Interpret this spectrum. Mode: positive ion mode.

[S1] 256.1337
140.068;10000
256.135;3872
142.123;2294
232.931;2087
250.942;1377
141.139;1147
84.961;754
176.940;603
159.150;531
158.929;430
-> By mass alone: 159.150 C8H19N2O+, 141.139 C8H17N2+. Formula: undetermined. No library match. Observed at 3.8 min.

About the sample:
Listed for the study as a whole: Homo sapiens, environmental samples
Acquired on: Orbitrap (Q-Exactive)
Study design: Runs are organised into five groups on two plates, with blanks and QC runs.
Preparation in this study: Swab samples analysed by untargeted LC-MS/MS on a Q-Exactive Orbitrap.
Sample metadata: material: swab
